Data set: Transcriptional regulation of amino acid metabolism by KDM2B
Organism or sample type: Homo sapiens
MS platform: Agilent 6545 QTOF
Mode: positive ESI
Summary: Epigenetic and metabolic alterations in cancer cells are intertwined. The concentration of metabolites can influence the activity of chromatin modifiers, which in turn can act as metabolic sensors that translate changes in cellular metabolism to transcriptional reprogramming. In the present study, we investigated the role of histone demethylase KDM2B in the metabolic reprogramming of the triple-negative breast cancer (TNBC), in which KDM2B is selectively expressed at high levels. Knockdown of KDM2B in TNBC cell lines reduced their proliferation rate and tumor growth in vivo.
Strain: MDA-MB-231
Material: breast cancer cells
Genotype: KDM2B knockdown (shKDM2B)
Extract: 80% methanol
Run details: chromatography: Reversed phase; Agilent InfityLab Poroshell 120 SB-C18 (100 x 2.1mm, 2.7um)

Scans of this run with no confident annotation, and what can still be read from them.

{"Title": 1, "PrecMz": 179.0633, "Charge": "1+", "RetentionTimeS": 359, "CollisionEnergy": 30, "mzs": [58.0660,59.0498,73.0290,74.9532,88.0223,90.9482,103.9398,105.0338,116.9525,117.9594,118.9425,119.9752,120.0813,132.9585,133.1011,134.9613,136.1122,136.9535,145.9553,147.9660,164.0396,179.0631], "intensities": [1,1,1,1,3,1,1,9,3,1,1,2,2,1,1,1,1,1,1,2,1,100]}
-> Composition C9H11N2S+; not identified further. This scan alone may not settle the call.

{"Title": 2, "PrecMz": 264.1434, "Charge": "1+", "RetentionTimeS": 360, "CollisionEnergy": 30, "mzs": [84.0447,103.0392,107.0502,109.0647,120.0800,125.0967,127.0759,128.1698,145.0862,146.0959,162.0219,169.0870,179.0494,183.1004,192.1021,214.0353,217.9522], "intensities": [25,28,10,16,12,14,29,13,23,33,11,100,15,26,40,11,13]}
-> Composition C11H22NO6+; not identified further. This scan alone may not settle the call.
Peaks: 103.0392 C4H7O3+; 107.0502 C7H7O+; 109.0647 C7H9O+; 125.0967 C8H13O+; 127.0759 C7H11O2+; 145.0862 C7H13O3+; 169.0870 C9H13O3+ (C2H9NO3 lost); 192.1021 C11H14NO2+ (H8O4 lost)

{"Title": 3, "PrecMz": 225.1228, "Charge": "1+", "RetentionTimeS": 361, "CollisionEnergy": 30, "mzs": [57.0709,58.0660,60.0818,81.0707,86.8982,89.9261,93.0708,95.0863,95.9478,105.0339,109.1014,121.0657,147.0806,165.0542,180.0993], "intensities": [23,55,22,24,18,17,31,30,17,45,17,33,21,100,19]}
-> Composition C11H17N2O3+; not identified further.
Peaks: 57.0709 C4H9+; 58.0660 C3H8N+; 60.0818 C3H10N+; 81.0707 C6H9+; 93.0708 C7H9+; 95.0863 C7H11+; 105.0339 C7H5O+; 109.1014 C8H13+; 121.0657 C8H9O+; 147.0806 C10H11O+ (CH6N2O2 lost)

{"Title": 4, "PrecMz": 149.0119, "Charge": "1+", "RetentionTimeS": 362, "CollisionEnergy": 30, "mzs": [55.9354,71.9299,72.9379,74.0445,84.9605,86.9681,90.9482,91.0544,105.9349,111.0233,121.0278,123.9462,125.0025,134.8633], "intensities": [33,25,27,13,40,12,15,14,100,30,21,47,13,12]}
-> Reads as inorganic or metal-containing ion.

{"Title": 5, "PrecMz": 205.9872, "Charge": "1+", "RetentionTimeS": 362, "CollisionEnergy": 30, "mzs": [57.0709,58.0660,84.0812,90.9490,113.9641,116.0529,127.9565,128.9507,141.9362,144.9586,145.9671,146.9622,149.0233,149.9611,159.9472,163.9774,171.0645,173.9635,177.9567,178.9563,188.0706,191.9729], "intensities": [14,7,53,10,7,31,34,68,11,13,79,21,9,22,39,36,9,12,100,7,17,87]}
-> Reads as inorganic or metal-containing ion.

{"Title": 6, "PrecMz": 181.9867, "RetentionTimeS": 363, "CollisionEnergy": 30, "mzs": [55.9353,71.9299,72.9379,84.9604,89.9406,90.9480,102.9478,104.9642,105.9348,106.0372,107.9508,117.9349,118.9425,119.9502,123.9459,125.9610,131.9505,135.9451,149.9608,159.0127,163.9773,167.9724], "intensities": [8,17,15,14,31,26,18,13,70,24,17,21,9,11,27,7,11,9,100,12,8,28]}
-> Reads as inorganic or metal-containing ion.

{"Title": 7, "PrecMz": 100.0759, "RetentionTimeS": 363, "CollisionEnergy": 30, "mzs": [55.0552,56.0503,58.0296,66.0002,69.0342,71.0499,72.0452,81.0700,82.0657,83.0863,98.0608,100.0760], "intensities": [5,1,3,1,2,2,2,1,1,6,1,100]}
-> Best ion formula, uncertain: C5H10NO+.
Peaks: 55.0552 C4H7+ (CH3NO lost); 56.0503 C3H6N+ (C2H4O lost); 58.0296 C2H4NO+ (C3H6 lost); 69.0342 C4H5O+ (CH5N lost); 71.0499 C4H7O+ (CH3N lost); 72.0452 C3H6NO+ (C2H4 lost); 82.0657 C5H8N+ (H2O lost); 100.0760 C5H10NO+ (precursor)

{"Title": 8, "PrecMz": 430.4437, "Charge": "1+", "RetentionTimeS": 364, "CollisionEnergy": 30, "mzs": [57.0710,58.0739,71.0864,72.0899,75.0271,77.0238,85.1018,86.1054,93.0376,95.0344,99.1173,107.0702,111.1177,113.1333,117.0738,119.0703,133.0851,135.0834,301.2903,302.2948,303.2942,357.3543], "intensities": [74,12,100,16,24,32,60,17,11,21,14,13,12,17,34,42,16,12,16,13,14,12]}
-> By mass alone: 119.0703 C5H11O3+, 113.1333 C8H17+, 111.1177 C8H15+, 107.0702 C4H11O3+, 99.1173 C7H15+, 85.1018 C6H13+, 77.0238 C2H5O3+, 71.0864 C5H11+.

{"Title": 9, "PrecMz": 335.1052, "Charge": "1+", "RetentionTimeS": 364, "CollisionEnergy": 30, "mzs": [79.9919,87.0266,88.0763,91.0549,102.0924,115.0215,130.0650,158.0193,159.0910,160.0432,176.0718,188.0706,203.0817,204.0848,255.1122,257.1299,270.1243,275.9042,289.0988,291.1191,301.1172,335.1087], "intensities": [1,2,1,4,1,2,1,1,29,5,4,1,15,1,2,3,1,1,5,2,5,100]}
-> Composition C16H19N2O4S+; not identified further.

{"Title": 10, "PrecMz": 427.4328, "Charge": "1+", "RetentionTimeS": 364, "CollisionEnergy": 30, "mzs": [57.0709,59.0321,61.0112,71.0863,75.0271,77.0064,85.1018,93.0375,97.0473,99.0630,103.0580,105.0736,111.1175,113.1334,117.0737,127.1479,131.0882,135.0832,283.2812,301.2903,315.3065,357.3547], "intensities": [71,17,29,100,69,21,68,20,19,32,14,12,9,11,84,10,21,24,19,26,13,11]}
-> By mass alone: 113.1334 C8H17+, 111.1175 C8H15+, 85.1018 C6H13+, 71.0863 C5H11+.

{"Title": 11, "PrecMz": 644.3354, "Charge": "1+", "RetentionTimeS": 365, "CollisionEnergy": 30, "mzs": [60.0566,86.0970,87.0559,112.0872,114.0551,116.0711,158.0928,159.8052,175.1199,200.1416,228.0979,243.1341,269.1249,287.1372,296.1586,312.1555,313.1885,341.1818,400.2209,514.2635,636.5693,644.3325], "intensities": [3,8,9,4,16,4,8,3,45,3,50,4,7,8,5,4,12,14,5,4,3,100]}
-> By mass alone: 158.0928 C6H12N3O2+, 116.0711 C5H10NO2+, 114.0551 C5H8NO2+, 112.0872 C5H10N3+, 87.0559 C3H7N2O+, 86.0970 C5H12N+. Often a marker: 86.0970 (leucine or isoleucine immonium); isomers are possible.

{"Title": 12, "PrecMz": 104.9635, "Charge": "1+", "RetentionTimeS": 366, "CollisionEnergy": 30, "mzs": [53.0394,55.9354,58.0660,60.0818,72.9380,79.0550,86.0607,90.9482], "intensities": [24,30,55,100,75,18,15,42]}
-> Probably not a sample metabolite as such: iron adduct ion, FeCH5O2+.

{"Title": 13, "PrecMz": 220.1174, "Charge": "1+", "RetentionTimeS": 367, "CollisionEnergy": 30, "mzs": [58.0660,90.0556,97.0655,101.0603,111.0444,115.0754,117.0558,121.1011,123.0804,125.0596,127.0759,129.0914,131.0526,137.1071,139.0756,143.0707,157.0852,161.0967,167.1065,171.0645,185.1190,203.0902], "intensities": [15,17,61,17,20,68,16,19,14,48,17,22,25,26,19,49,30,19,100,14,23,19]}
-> Likely formula C9H14O5 ([M+NH4]+, ion C9H18NO5+).
Peaks: 97.0655 C6H9O+; 101.0603 C5H9O2+; 111.0444 C6H7O2+; 115.0754 C6H11O2+; 117.0558 C5H9O3+; 123.0804 C8H11O+ (CH7NO4 lost); 125.0596 C7H9O2+ (C2H9NO3 lost); 127.0759 C7H11O2+ (C2H7NO3 lost); 129.0914 C7H13O2+ (C2H5NO3 lost); 139.0756 C8H11O2+ (CH7NO3 lost); 143.0707 C7H11O3+ (C2H7NO2 lost)

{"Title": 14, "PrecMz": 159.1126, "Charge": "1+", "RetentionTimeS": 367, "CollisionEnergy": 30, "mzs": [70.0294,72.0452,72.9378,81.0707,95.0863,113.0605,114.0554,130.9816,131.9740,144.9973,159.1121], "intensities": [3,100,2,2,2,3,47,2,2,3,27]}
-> Tentatively N,N-dimethylmorpholine-4-carboxamide, CN(C)C(=O)N1CCOCC1 or a related isomer (C7H14N2O2, [M+H]+).
Candidates for C7H14N2O2 [M+H]+, with the chance of each: N,N-dimethylmorpholine-4-carboxamide, CN(C)C(=O)N1CCOCC1 40%; not listed 60%
Peaks: 72.0452 C3H6NO+ (C4H9NO lost); 114.0554 C5H8NO2+ (C2H7N lost); 159.1121 C7H15N2O2+ (precursor)

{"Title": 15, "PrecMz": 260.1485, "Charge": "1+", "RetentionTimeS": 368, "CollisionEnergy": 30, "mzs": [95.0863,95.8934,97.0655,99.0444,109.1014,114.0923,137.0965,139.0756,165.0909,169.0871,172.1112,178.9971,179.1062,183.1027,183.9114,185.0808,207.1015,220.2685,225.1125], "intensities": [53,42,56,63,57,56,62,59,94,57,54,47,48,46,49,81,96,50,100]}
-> Best ion formula, uncertain: C12H22NO5+.
Peaks: 95.0863 C7H11+; 97.0655 C6H9O+; 99.0444 C5H7O2+; 109.1014 C8H13+; 114.0923 C6H12NO+; 137.0965 C9H13O+; 139.0756 C8H11O2+; 165.0909 C10H13O2+ (C2H9NO3 lost); 169.0871 C9H13O3+ (C3H9NO2 lost); 183.1027 C10H15O3+ (C2H7NO2 lost); 185.0808 C9H13O4+ (C3H9NO lost); 207.1015 C12H15O3+ (2 H2O + NH3 lost); 225.1125 C12H17O4+ (H2O + NH3 lost)
